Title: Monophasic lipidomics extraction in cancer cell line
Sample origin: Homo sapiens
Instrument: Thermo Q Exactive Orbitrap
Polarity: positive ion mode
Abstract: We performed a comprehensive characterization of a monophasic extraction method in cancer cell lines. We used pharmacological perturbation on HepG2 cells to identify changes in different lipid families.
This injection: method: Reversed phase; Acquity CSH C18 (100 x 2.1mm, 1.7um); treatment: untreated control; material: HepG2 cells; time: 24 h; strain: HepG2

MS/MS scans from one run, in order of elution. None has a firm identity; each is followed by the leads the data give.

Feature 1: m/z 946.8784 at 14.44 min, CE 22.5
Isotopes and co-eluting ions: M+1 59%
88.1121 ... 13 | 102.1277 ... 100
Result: Tentative composition C60H116NO6+. Estimated probability 0.83.

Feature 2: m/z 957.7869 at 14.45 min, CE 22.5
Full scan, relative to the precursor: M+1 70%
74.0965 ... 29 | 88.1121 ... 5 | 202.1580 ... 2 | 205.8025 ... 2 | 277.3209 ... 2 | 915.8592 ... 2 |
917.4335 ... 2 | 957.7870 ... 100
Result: Composition C61H106NaO6+; not identified further. This ion alone may not settle the call.

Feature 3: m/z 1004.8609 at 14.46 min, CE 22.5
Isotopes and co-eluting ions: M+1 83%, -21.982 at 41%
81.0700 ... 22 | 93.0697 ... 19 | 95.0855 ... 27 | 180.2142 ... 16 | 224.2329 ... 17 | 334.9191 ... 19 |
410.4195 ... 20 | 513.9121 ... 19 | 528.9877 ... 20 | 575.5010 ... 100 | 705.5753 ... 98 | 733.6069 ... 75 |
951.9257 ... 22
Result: Tentative composition C65H114NO6+. A better scan would help confirm this.

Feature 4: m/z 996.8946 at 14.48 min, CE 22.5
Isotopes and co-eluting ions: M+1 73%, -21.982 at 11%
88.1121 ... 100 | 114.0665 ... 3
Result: Tentative composition C64H118NO6+. A better scan would help confirm this. Estimated probability 0.70.

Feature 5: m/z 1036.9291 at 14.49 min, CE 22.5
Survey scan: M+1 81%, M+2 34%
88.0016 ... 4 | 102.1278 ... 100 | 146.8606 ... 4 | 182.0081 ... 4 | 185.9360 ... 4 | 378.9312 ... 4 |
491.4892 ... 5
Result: Tentative composition C67H122NO6+. Estimated probability 0.57.
Assigned peaks: 182.0081 = C7H4NO5+

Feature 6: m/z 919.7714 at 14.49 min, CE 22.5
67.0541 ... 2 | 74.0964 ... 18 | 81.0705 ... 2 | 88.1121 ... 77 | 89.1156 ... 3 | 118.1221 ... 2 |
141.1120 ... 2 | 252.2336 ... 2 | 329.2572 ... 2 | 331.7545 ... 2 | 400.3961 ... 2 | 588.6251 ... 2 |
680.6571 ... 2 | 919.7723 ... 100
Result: Composition C58H104NaO6+; not identified further. This ion alone may not settle the call. The spectrum may be mixed.

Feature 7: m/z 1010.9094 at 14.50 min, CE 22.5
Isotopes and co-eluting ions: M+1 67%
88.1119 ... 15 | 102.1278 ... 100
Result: Tentative composition C65H120NO6+. Estimated probability 0.56.

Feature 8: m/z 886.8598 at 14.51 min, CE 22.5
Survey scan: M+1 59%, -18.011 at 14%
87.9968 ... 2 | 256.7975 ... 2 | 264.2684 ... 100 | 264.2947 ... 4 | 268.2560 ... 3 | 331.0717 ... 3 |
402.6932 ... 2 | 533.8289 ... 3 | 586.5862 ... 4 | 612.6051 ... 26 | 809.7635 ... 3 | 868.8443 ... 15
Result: Likely formula C58H111NO4 ([M+H]+, ion C58H112NO4+). Estimated probability 0.75.
Ranked candidates for C58H111NO4 [M+H]+: CCCCCCCCC=CCCCCCCCCCCCCCC(=O)NC(COC(=O)CCCCCCCCCCCCCCC)C(O)C=CCCCCCCCCCCCCC: 0.48; none of these: 0.52
Assigned peaks: 264.2684 = C18H34N+; 868.8443 = C58H110NO3+

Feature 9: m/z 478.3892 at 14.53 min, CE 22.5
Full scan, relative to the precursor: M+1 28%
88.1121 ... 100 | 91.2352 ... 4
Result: Composition C29H52NO4+; not identified further. A better scan would help confirm this. Estimated probability 0.95.
Assigned peaks: 88.1121 = C5H14N+

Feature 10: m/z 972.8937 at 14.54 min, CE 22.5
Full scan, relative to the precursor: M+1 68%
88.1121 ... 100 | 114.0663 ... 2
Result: Tentative composition C62H118NO6+. A better scan would help confirm this. Estimated probability 0.71.

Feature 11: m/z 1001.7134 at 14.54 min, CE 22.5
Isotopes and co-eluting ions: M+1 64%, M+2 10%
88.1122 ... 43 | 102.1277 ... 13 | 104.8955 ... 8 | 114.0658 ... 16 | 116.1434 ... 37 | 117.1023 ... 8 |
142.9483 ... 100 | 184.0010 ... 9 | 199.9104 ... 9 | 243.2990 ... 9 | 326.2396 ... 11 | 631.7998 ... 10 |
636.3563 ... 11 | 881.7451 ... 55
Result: Low-mass fragments fit 117.1023 C5H13N2O+, 116.1434 C7H18N+, 114.0658 C4H8N3O+, 102.1277 C6H16N+, 88.1122 C5H14N+.

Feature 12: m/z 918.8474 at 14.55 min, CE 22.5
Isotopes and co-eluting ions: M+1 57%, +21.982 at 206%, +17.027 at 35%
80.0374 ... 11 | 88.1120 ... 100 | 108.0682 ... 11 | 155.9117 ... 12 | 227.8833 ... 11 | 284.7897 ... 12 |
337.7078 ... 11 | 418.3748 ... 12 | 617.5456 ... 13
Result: Tentative composition C58H112NO6+. Estimated probability 0.81.

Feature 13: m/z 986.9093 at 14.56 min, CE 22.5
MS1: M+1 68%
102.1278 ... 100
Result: Tentative composition C63H120NO6+. Likely class: Glycerolipids. A better scan would help confirm this. Estimated probability 0.82.

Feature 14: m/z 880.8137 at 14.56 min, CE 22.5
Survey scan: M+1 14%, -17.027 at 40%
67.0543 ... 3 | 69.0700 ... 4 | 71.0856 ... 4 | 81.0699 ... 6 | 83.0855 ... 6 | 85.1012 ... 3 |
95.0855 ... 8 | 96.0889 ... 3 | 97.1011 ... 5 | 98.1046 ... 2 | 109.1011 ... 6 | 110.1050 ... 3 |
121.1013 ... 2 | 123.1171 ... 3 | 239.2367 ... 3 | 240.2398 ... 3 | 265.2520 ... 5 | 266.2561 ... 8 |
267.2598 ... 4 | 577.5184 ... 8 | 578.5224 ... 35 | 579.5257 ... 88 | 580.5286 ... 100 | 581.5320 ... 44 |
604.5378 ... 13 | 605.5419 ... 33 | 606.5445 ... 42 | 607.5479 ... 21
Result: Low-mass fragments fit 109.1011 C8H13+, 97.1011 C7H13+, 95.0855 C7H11+, 83.0855 C6H11+, 81.0699 C6H9+.

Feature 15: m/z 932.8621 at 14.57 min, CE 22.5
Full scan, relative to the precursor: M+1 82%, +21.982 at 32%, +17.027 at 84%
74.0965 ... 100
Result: Tentative composition C59H114NO6+. Estimated probability 0.83.

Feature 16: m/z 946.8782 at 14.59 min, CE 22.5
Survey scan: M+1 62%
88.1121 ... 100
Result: Tentative composition C60H116NO6+. A better scan would help confirm this. Estimated probability 0.82.

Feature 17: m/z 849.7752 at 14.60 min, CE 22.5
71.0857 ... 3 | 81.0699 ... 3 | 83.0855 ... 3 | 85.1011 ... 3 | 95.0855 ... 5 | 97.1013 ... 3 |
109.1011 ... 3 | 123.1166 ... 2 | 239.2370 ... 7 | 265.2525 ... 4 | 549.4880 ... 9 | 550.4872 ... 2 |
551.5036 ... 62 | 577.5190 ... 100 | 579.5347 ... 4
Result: Tentative composition C53H102NO6+. The spectrum may be mixed.

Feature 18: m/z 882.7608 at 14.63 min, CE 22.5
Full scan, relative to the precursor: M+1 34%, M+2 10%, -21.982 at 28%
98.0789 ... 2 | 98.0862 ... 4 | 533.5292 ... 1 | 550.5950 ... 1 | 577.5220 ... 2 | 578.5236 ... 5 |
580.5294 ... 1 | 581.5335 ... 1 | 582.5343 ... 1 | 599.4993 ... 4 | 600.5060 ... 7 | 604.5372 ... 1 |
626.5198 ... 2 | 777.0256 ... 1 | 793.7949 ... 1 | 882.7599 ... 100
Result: Tentative composition C55H102NaO6+.

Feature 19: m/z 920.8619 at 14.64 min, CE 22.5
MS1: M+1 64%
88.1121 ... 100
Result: Tentative composition C58H114NO6+. A better scan would help confirm this. Estimated probability 0.77.
